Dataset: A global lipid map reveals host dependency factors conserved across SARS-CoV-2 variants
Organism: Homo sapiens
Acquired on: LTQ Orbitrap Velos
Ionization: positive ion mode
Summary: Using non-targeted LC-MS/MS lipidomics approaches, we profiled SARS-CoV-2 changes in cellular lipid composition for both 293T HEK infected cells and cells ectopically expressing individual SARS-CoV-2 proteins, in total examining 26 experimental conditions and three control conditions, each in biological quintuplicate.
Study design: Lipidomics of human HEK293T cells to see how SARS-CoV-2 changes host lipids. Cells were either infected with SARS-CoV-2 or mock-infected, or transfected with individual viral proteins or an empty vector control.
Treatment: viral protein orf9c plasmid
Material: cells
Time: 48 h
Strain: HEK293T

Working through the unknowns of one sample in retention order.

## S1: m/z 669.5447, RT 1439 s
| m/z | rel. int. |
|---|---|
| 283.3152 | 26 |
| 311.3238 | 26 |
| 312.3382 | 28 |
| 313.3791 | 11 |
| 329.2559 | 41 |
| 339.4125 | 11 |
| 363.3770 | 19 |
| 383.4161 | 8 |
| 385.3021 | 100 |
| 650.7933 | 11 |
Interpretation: Best ion formula, uncertain: C41H74NaO5+. Another ion of the same compound would help confirm this.

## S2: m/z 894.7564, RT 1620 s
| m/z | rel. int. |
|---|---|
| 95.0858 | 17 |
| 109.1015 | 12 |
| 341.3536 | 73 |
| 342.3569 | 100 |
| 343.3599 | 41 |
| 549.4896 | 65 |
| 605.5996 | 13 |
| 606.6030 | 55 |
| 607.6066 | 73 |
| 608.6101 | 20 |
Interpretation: Peaks explained: 549.4896 C35H65O4+, 109.1015 C8H13+, 95.0858 C7H11+. Composition C57H100NO6+; not identified further.

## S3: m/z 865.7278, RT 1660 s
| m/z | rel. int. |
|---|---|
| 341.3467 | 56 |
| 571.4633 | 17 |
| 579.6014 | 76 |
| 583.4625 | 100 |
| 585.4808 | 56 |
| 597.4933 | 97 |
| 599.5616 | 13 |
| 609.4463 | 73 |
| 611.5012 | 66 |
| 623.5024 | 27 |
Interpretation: Composition C54H98NaO6+; not identified further. This scan alone may not settle the call.

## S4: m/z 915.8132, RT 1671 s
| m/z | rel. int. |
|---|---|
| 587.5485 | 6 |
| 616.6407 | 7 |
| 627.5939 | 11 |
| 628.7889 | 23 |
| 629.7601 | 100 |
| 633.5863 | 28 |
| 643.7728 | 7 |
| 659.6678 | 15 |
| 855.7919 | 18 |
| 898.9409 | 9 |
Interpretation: Best ion formula, uncertain: C57H107N2O6+. Another ion of the same compound would help confirm this.
